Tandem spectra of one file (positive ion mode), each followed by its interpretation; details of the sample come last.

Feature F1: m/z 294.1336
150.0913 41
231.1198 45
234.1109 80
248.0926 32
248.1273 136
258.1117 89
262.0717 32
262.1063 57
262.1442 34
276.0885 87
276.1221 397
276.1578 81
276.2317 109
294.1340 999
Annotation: Candidate ion formulas, none certain: C15H20NO5+ (score 0.96, explains 45%). Top candidate: [M+H]+ of C15H19NO5. If C15H20NO5+: fragment formulas: 276.1221 C15H18NO4+, 262.1063 C14H16NO4+, 258.1117 C15H16NO3+, 248.1273 C14H18NO3+, 234.1109 C13H16NO3+, 150.0913 C9H12NO+. Mass differences fit H2O to 276.1221, 2 H2O to 258.1117, CH2O2 to 248.1273, C2H4O2 to 234.1109. It comes off at 4.3 min.

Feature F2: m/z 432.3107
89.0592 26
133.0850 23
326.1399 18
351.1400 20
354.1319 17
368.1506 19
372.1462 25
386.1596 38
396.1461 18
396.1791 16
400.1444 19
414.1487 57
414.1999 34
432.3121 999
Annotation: Small ions: 133.0850 C6H13O3+, 89.0592 C4H9O2+. It comes off at 4.5 min.

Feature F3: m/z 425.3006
58.0647 76 [C3H8N+]
84.0803 11 [C5H10N+]
86.0596 7
123.1163 65 [C9H15+]
124.1195 6
140.1428 212 [C9H18N+]
141.1462 23
168.1377 31 [C10H18NO+]
258.1691 20 [C13H24NO4+]
286.1639 36 [C14H24NO5+]
287.1666 7
425.2995 999 [C23H41N2O5+ precursor]
Annotation: C23H41N2O5+; most likely C23H40N2O5 as [M+H]+. No structure assigned. Confidence 0.87. It comes off at 4.9 min.
Possible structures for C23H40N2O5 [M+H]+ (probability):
- CC1(C)CC(OC(=O)C(CC=O)C(=O)OC2CC(C)(C)NC(C)(C)C2)CC(C)(C)N1 (0.12)
- CC(=O)C(C(=O)OC1CC(C)(C)NC(C)(C)C1)C(=O)OC1CC(C)(C)NC(C)(C)C1 (0.11)
- CC1(C)CC(OC(=O)CCC(=O)OC2CC(C)(C)N(C=O)C(C)(C)C2)CC(C)(C)N1 (in silico) (0.11)
- none of these (0.66)

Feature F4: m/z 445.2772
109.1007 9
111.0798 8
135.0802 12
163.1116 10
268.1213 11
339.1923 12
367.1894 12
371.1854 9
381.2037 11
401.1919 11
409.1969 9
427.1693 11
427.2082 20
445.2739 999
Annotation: Ion formula C21H42NaO8+; adduct and structure open. This ion alone may not settle the call. It comes off at 6.7 min.

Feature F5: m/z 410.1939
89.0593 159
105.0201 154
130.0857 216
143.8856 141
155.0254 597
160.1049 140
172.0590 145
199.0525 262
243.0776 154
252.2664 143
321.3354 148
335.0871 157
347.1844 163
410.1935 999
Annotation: Small ions: 130.0857 C6H12NO2+, 89.0593 C4H9O2+. It comes off at 6.8 min.

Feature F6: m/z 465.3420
73.0643 634 [C4H9O+]
87.0434 999 [C4H7O2+]
107.0854 57 [C8H11+]
119.0854 54 [C9H11+]
123.0799 56 [C8H11O+]
133.1013 64 [C10H13+]
137.0956 58 [C9H13O+]
187.1105 62 [C13H15O+]
225.1447 63
227.1995 183 [C14H27O2+]
385.2896 272
433.1792 69
447.2448 71
447.3269 94
Annotation: Best ion formula, uncertain: C24H49O8+. Confidence 0.57. It comes off at 7.4 min.
Possible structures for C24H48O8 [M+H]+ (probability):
- CCCCCCCCCCCC(=O)OCCOCCOCCOCCOCCOCCO (0.21)
- CCCCCCCCCCOCCOCCOCCOCCOCCOCCC(=O)OC (0.06)
- none of these (0.73)

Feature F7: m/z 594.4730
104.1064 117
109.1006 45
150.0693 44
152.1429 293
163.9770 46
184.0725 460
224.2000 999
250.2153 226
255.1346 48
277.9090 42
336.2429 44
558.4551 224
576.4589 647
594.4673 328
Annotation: Mass differences fit H2O to 576.4589. Small ions: 152.1429 C10H18N+, 104.1064 C5H14NO+. It comes off at 8.4 min.

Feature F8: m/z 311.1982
57.0695 536 [C4H9+]
71.0851 955 [C5H11+]
81.0693 344 [C6H9+]
83.0850 366 [C6H11+]
85.1006 958 [C6H13+]
95.0850 394 [C7H11+]
97.1006 390 [C7H13+]
98.9836 999 [H4O4P+]
121.1005 357 [C9H13+]
135.1163 368 [C10H15+]
142.9380 463
143.0098 949 [C2H8O5P+]
237.1107 378
311.1993 492 [C14H32O5P+ precursor]
Annotation: C14H32O5P+; most likely C14H31O5P as [M+H]+. No structure assigned. Class: Organic phosphoric acids and derivatives. Confidence 0.86. It comes off at 9.2 min.

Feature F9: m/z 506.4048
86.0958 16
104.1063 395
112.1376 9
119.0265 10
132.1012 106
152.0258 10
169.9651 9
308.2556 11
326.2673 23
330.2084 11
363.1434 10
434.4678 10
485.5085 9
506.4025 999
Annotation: Candidate ion formulas, none certain: C27H56NO7+ (score 0.57, explains 43%). Small ions: 132.1012 C6H14NO2+, 104.1063 C5H14NO+. It comes off at 9.2 min.

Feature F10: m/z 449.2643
71.0850 9
85.1007 9
95.0851 8
98.9835 9
136.9992 35
146.9813 12
155.0098 85
193.0253 20
211.0358 19
313.2725 48 [C19H37O3+]
369.2960 388 [C20H42NaO4+ loss of HPO3]
370.2992 51
431.2495 9
449.2620 999 [C20H43NaO7P+ precursor]
Annotation: C20H43NaO7P+; most likely C20H43O7P as [M+Na]+. No structure assigned. Confidence 0.83. It comes off at 10.5 min.
Possible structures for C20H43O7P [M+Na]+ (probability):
- 2-[2-(2-tetradecoxyethoxy)ethoxy]ethyl dihydrogen phosphate, CCCCCCCCCCCCCCOCCOCCOCCOP(=O)(O)O (0.35)
- none of these (0.65)

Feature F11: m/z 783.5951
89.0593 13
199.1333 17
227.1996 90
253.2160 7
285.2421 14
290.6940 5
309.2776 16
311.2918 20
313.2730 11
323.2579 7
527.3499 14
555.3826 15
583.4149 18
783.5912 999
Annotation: Small ions: 89.0593 C4H9O2+. It comes off at 11.1 min.

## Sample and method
Source given for the study: environmental samples
Mass spectrometer: LTQ Orbitrap Elite
Material: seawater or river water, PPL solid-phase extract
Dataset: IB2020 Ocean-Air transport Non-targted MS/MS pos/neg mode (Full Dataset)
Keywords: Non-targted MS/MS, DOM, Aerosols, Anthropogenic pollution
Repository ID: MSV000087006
